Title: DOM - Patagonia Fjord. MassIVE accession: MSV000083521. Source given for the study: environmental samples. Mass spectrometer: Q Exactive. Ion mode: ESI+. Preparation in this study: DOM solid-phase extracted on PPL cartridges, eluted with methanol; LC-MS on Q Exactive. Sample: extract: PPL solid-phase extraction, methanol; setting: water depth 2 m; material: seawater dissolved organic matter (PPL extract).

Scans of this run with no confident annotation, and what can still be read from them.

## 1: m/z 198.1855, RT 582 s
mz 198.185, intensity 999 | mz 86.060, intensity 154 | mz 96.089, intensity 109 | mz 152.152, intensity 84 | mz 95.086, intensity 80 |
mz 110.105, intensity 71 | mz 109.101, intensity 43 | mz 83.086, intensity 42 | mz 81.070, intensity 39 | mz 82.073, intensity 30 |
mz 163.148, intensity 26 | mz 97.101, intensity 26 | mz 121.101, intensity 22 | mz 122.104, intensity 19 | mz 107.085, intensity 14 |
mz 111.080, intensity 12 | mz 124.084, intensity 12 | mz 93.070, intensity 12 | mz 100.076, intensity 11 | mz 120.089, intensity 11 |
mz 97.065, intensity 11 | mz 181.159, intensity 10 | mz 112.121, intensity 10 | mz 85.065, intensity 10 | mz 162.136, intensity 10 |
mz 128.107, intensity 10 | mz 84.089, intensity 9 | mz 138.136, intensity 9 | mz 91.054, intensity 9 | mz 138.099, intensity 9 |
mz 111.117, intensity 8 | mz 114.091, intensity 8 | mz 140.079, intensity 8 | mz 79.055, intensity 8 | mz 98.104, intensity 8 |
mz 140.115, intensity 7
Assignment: C12H24NO+; most likely C12H23NO as [M+H]+. No structure assigned.
Possible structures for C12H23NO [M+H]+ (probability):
- Azacyclotridecan-2-one, O=C1CCCCCCCCCCCN1, p=0.31
- something else, p=0.69
Fragment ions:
- 79.055 C6H7+
- 81.070 C6H9+
- 83.086 C6H11+
- 85.065 C5H9O+
- 86.060 C4H8NO+
- 91.054 C7H7+
- 93.070 C7H9+
- 95.086 C7H11+
- 97.065 C6H9O+
- 97.101 C7H13+
- 100.076 C5H10NO+
- 107.085 C8H11+
- 109.101 C8H13+
- 111.080 C7H11O+
- 111.117 C8H15+
- 114.091 C6H12NO+
- 128.107 C7H14NO+
- 163.148 C12H19+
- 181.159 C12H21O+
- 198.185 C12H24NO+ (precursor)

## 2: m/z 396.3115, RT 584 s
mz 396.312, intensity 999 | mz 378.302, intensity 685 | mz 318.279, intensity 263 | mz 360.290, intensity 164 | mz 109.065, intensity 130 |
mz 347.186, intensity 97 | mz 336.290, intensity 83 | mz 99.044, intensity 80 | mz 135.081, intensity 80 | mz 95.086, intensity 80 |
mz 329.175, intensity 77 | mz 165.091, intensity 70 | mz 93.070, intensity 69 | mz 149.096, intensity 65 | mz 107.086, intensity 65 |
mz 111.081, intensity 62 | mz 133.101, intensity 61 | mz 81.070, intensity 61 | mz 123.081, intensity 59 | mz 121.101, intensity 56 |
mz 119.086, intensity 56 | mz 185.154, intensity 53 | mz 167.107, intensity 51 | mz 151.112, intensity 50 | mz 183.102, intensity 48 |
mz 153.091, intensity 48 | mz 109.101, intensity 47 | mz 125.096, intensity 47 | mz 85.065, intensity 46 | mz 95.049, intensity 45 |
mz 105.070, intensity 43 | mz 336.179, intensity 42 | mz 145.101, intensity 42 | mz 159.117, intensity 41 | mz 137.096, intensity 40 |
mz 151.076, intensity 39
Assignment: Composition C23H42NO4+; not identified further.
Fragment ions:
- 81.070 C6H9+
- 85.065 C5H9O+
- 93.070 C7H9+
- 95.049 C6H7O+
- 95.086 C7H11+
- 99.044 C5H7O2+
- 105.070 C8H9+
- 107.086 C8H11+
- 109.065 C7H9O+
- 109.101 C8H13+
- 111.081 C7H11O+
- 119.086 C9H11+
- 125.096 C8H13O+
- 137.096 C9H13O+
- 145.101 C11H13+
- 151.076 C9H11O2+
- 151.112 C10H15O+
- 153.091 C9H13O2+
- 159.117 C12H15+
- 165.091 C10H13O2+
- 167.107 C10H15O2+
- 183.102 C10H15O3+
- 185.154 C11H21O2+
- 318.279 C21H36NO+
- 336.290 C21H38NO2+
- 360.290 C23H38NO2+
- 396.312 C23H42NO4+ (precursor)

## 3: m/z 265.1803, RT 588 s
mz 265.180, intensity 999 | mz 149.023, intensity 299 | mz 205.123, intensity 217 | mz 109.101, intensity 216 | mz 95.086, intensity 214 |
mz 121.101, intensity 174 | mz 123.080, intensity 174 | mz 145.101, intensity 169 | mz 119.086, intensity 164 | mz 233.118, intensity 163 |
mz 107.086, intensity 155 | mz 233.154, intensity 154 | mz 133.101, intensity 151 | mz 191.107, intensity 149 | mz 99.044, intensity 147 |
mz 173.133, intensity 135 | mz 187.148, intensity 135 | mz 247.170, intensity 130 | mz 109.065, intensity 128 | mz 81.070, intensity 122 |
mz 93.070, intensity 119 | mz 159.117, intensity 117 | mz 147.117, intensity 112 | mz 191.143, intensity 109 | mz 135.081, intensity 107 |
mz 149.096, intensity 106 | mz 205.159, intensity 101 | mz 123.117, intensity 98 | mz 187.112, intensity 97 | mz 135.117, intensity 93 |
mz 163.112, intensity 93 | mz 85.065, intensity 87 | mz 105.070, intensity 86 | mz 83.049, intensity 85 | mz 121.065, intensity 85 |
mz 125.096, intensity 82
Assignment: Composition C16H25O3+; not identified further.
Fragment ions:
- 81.070 C6H9+
- 83.049 C5H7O+
- 85.065 C5H9O+
- 93.070 C7H9+
- 95.086 C7H11+
- 99.044 C5H7O2+
- 105.070 C8H9+
- 107.086 C8H11+
- 109.065 C7H9O+
- 109.101 C8H13+
- 119.086 C9H11+
- 121.065 C8H9O+
- 123.117 C9H15+
- 125.096 C8H13O+
- 135.117 C10H15+
- 145.101 C11H13+
- 147.117 C11H15+
- 159.117 C12H15+
- 163.112 C11H15O+
- 173.133 C13H17+
- 187.112 C13H15O+
- 187.148 C14H19+
- 191.107 C12H15O2+
- 191.143 C13H19O+
- 205.123 C13H17O2+
- 205.159 C14H21O+
- 233.154 C15H21O2+
- 247.170 C16H23O2+
- 265.180 C16H25O3+ (precursor)

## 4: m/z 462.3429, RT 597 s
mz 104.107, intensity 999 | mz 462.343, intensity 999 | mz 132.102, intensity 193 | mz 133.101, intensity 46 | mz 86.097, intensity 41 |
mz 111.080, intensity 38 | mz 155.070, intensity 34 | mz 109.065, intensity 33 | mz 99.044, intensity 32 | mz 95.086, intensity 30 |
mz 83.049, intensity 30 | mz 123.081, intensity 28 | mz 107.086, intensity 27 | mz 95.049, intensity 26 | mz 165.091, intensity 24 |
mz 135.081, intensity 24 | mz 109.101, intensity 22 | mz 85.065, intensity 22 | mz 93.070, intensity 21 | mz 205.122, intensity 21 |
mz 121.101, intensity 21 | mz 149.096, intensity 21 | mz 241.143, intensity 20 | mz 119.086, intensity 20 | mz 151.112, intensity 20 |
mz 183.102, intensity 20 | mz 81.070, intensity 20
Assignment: Tentatively LDGCC 14:0, CCCCCCCCCCCCCC(=O)OCC(O)COC(OCC[N+](C)(C)C)C(=O)[O-] or a related isomer (C24H47NO7, [M+H]+).
Possible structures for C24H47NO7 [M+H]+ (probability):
- LDGCC 14:0, CCCCCCCCCCCCCC(=O)OCC(O)COC(OCC[N+](C)(C)C)C(=O)[O-], p=0.43
- something else, p=0.57
Fragment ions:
- 86.097 C5H12N+
- 104.107 C5H14NO+
- 132.102 C6H14NO2+
- 462.343 C24H48NO7+ (precursor)

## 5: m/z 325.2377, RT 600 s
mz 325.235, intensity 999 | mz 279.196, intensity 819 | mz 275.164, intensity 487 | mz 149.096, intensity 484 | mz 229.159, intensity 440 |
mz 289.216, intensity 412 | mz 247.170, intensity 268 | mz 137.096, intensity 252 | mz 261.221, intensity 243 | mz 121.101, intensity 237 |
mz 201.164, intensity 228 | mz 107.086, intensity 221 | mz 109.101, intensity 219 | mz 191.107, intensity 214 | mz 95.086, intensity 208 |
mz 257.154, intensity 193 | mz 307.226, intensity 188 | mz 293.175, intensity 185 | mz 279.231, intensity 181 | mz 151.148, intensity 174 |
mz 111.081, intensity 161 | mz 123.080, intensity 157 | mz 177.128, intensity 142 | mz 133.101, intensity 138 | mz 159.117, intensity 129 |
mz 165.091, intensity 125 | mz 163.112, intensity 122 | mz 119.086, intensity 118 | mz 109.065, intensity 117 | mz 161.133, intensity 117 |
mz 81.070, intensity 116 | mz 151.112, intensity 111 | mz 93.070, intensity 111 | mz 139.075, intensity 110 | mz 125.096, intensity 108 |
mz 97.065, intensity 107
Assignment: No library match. No formula scored well. Neutral losses: H2O to 307.226, 2 H2O to 289.216, C2H6O to 279.196, CH2O2 + H2O to 261.221. Fragments with one fitting formula: 163.112 C11H15O+, 161.133 C12H17+, 151.148 C11H19+, 151.112 C10H15O+, 137.096 C9H13O+, 125.096 C8H13O+, 119.086 C9H11+, 111.081 C7H11O+, 109.101 C8H13+, 109.065 C7H9O+, 107.086 C8H11+, 97.065 C6H9O+, 95.086 C7H11+, 93.070 C7H9+, 81.070 C6H9+.

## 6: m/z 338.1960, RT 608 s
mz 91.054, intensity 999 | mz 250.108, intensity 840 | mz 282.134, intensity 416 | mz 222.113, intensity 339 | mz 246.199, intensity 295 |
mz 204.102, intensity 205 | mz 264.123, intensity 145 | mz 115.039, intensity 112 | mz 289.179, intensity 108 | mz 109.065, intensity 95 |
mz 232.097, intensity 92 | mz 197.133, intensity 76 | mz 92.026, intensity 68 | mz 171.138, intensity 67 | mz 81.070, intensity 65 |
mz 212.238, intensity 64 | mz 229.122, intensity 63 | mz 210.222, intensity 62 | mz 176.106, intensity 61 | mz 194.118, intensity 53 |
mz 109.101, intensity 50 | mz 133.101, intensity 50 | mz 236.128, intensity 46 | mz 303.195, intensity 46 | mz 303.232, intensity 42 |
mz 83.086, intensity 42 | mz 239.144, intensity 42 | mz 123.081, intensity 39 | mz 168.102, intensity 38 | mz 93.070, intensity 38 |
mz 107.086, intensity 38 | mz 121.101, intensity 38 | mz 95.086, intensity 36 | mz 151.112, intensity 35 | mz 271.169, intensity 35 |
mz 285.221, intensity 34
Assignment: C18H28NO5+; most likely C18H27NO5 as [M+H]+. No structure assigned.
Fragment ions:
- 81.070 C6H9+
- 83.086 C6H11+
- 91.054 C7H7+
- 109.065 C7H9O+
- 109.101 C8H13+
- 115.039 C5H7O3+
- 171.138 C10H19O2+
- 176.106 C11H14NO+
- 194.118 C11H16NO2+
- 197.133 C15H17+
- 204.102 C12H14NO2+
- 222.113 C12H16NO3+
- 229.122 C15H17O2+
- 236.128 C13H18NO3+
- 239.144 C17H19O+
- 246.199 C17H26O+•
- 250.108 C13H16NO4+
- 264.123 C14H18NO4+
- 282.134 C14H20NO5+

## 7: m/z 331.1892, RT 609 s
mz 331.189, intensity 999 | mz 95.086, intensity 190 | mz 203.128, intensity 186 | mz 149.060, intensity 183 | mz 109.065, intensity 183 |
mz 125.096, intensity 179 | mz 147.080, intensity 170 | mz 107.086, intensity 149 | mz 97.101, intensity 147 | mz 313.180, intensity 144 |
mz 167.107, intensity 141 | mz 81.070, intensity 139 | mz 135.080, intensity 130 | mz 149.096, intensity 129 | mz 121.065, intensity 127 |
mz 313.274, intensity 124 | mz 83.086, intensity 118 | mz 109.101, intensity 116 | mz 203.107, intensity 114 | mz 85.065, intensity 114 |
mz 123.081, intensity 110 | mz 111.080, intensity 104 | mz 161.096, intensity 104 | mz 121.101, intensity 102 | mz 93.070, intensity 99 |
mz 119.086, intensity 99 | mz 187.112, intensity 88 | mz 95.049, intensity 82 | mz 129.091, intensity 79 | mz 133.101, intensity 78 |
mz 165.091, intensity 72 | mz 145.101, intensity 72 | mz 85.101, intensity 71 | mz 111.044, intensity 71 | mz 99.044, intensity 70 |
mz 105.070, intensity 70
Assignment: Best ion formula, uncertain: C18H28NaO4+. Another ion of the same compound would help confirm this.
Fragment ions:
- 81.070 C6H9+
- 83.086 C6H11+
- 85.065 C5H9O+
- 85.101 C6H13+
- 93.070 C7H9+
- 95.049 C6H7O+
- 95.086 C7H11+
- 97.101 C7H13+
- 99.044 C5H7O2+
- 105.070 C8H9+
- 107.086 C8H11+
- 109.065 C7H9O+
- 109.101 C8H13+
- 111.044 C6H7O2+
- 111.080 C7H11O+
- 119.086 C9H11+
- 121.065 C8H9O+
- 125.096 C8H13O+
- 129.091 C7H13O2+
- 145.101 C11H13+
- 147.080 C10H11O+
- 149.060 C9H9O2+
- 161.096 C11H13O+
- 165.091 C10H13O2+
- 167.107 C10H15O2+
- 187.112 C13H15O+
- 203.107 C13H15O2+
- 203.128 C10H19O4+
- 331.189 C18H28NaO4+ (precursor)

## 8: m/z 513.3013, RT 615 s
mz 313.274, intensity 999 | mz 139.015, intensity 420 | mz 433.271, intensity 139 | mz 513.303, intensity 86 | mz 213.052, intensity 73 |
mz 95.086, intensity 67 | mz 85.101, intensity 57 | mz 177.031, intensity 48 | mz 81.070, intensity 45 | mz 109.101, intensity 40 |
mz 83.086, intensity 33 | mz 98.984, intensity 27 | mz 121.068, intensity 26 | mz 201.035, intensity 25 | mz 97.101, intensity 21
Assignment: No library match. Formula candidates: C29H46NaO4S+ (score 0.15, explains 100%). Fragments with one fitting formula: 95.086 C7H11+, 85.101 C6H13+.

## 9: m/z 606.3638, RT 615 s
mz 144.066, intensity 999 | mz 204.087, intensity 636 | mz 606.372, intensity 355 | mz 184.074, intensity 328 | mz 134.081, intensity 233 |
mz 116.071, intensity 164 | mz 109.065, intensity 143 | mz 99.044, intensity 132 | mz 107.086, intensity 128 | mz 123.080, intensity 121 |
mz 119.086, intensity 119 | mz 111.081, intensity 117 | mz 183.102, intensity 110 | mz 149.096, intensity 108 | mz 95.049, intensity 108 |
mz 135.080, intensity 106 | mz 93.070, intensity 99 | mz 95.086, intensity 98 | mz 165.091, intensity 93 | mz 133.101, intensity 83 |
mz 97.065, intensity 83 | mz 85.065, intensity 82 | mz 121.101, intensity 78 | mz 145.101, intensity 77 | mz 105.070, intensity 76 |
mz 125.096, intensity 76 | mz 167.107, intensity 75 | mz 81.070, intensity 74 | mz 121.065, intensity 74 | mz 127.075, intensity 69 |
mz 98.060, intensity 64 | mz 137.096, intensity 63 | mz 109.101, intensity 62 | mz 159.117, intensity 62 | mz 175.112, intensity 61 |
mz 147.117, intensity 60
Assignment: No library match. Formula candidates: C33H52NO9+ (score 0.75, explains 96%). If C33H52NO9+: assigned ions: 204.087 C8H14NO5+, 183.102 C10H15O3+, 175.112 C12H15O+, 167.107 C10H15O2+, 165.091 C10H13O2+, 159.117 C12H15+, 147.117 C11H15+, 145.101 C11H13+, 137.096 C9H13O+, 127.075 C7H11O2+, 125.096 C8H13O+, 121.065 C8H9O+, 119.086 C9H11+, 111.081 C7H11O+, 109.101 C8H13+, 109.065 C7H9O+, 107.086 C8H11+, 105.070 C8H9+, 99.044 C5H7O2+, 97.065 C6H9O+, 95.086 C7H11+, 95.049 C6H7O+, 93.070 C7H9+, 85.065 C5H9O+, 81.070 C6H9+.

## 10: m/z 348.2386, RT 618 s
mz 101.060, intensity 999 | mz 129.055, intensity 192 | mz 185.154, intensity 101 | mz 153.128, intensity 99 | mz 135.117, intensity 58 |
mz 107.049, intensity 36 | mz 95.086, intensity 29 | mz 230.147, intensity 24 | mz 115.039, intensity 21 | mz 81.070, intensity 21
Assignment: Tentatively 6-(5-hexoxy-5-oxopentanoyl)oxyhexanoic acid, CCCCCCOC(=O)CCCC(=O)OCCCCCC(=O)O or a related isomer (C17H30O6, [M+NH4]+). Likely class: Fatty Acyls.
Fragment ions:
- 101.060 C5H9O2+
- 129.055 C6H9O3+
- 135.117 C10H15+
- 153.128 C10H17O+
- 185.154 C11H21O2+

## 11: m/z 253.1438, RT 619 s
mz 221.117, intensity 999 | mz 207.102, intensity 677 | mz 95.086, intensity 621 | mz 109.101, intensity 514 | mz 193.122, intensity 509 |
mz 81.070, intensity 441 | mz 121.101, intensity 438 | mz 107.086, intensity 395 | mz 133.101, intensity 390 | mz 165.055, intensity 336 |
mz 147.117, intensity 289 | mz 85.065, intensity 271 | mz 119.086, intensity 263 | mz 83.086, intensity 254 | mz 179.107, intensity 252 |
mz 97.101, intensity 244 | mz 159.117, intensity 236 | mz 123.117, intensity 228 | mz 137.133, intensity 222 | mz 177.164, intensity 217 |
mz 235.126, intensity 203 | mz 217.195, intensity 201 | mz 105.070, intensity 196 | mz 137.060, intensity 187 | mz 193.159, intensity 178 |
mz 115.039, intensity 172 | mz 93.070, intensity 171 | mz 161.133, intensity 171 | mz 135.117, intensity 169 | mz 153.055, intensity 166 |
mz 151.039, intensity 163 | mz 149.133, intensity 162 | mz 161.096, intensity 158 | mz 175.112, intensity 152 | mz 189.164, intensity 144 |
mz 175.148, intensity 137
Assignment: C14H21O4+; most likely C14H20O4 as [M+H]+. No structure assigned.
Fragment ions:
- 81.070 C6H9+
- 83.086 C6H11+
- 85.065 C5H9O+
- 93.070 C7H9+
- 95.086 C7H11+
- 97.101 C7H13+
- 105.070 C8H9+
- 107.086 C8H11+
- 109.101 C8H13+
- 115.039 C5H7O3+
- 119.086 C9H11+
- 123.117 C9H15+
- 135.117 C10H15+
- 137.060 C8H9O2+
- 137.133 C10H17+
- 147.117 C11H15+
- 149.133 C11H17+
- 151.039 C8H7O3+
- 153.055 C8H9O3+
- 159.117 C12H15+
- 161.096 C11H13O+
- 161.133 C12H17+
- 165.055 C9H9O3+
- 175.112 C12H15O+
- 175.148 C13H19+
- 179.107 C11H15O2+
- 193.122 C12H17O2+
- 207.102 C12H15O3+
- 221.117 C13H17O3+

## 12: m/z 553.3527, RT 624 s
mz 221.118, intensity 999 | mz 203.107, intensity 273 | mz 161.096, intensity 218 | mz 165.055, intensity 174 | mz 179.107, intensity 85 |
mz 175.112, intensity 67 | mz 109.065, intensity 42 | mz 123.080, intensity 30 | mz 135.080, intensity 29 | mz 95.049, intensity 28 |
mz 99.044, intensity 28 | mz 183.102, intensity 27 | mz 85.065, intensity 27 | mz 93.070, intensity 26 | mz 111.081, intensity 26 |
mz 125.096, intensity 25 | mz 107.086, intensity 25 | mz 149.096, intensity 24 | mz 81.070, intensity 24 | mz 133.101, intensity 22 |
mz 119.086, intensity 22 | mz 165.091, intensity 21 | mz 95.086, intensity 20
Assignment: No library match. Formula candidates: C34H49O6+ (score 0.85, explains 100%); C26H53N2O8S+ (score 0.10, explains 100%). If C34H49O6+: main product ions: 221.118 C13H17O3+, 203.107 C13H15O2+, 179.107 C11H15O2+, 175.112 C12H15O+, 165.055 C9H9O3+, 161.096 C11H13O+, 109.065 C7H9O+.

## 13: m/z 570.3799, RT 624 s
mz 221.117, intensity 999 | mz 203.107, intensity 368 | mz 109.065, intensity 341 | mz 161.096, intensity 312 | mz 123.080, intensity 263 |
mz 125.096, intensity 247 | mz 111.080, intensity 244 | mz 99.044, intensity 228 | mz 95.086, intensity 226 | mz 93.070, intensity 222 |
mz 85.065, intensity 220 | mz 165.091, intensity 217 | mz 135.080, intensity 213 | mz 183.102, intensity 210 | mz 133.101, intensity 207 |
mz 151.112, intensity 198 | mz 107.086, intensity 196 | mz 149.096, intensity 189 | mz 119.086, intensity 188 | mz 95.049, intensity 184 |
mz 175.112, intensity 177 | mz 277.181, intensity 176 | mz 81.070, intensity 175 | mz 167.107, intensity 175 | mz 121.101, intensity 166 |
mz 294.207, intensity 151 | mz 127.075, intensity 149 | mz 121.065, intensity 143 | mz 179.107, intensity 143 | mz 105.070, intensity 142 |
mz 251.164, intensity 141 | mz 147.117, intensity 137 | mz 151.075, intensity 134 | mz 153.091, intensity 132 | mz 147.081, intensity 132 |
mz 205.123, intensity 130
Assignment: Best ion formula, uncertain: C34H52NO6+.
Fragment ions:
- 81.070 C6H9+
- 85.065 C5H9O+
- 93.070 C7H9+
- 95.049 C6H7O+
- 95.086 C7H11+
- 99.044 C5H7O2+
- 105.070 C8H9+
- 107.086 C8H11+
- 109.065 C7H9O+
- 111.080 C7H11O+
- 119.086 C9H11+
- 121.065 C8H9O+
- 125.096 C8H13O+
- 127.075 C7H11O2+
- 147.081 C10H11O+
- 147.117 C11H15+
- 151.075 C9H11O2+
- 151.112 C10H15O+
- 153.091 C9H13O2+
- 161.096 C11H13O+
- 165.091 C10H13O2+
- 167.107 C10H15O2+
- 175.112 C12H15O+
- 179.107 C11H15O2+
- 183.102 C10H15O3+
- 203.107 C13H15O2+
- 205.123 C13H17O2+
- 221.117 C13H17O3+
- 251.164 C15H23O3+
- 294.207 C17H28NO3+

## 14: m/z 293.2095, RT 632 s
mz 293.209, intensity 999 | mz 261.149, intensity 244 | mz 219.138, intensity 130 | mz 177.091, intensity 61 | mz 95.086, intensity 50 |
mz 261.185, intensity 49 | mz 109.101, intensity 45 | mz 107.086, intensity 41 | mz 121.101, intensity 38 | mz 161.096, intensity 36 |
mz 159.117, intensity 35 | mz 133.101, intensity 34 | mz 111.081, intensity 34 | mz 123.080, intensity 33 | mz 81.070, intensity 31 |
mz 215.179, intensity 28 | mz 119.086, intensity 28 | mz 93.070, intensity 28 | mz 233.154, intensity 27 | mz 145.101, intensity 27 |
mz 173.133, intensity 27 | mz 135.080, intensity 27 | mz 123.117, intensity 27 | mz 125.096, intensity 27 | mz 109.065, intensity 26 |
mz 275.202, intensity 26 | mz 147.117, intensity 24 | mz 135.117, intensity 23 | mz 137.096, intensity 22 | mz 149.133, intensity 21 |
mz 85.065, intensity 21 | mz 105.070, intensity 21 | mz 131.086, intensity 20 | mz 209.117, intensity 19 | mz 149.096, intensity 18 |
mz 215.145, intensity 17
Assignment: C16H30NaO3+; most likely C16H30O3 as [M+Na]+. No structure assigned. Another ion of the same compound would help confirm this.
Fragment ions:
- 81.070 C6H9+
- 85.065 C5H9O+
- 93.070 C7H9+
- 95.086 C7H11+
- 105.070 C8H9+
- 107.086 C8H11+
- 109.065 C7H9O+
- 109.101 C8H13+
- 111.081 C7H11O+
- 119.086 C9H11+
- 123.117 C9H15+
- 125.096 C8H13O+
- 131.086 C10H11+
- 135.117 C10H15+
- 137.096 C9H13O+
- 145.101 C11H13+
- 147.117 C11H15+
- 149.133 C11H17+
- 159.117 C12H15+
- 173.133 C13H17+
- 215.179 C16H23+
- 293.209 C16H30NaO3+ (precursor)

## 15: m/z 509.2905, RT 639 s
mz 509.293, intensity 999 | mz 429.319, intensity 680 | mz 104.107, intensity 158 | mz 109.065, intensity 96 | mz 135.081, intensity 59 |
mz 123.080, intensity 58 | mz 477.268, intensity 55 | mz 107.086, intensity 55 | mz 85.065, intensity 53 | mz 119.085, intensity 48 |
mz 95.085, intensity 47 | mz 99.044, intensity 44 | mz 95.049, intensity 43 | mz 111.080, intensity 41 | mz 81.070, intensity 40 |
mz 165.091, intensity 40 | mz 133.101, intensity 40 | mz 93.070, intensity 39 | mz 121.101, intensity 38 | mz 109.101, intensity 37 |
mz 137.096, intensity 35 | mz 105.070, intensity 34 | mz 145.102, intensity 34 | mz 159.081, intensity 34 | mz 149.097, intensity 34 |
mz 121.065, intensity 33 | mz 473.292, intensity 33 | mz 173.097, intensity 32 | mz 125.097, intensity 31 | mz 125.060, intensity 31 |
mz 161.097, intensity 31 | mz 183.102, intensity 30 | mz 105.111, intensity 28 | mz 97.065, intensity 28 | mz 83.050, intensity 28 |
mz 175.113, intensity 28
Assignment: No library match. No formula scored well. Fragments with one fitting formula: 137.096 C9H13O+, 119.085 C9H11+, 111.080 C7H11O+, 109.101 C8H13+, 109.065 C7H9O+, 107.086 C8H11+, 105.070 C8H9+, 104.107 C5H14NO+, 99.044 C5H7O2+, 95.085 C7H11+, 95.049 C6H7O+, 93.070 C7H9+, 85.065 C5H9O+, 81.070 C6H9+. Possible markers: 104.107 (choline).
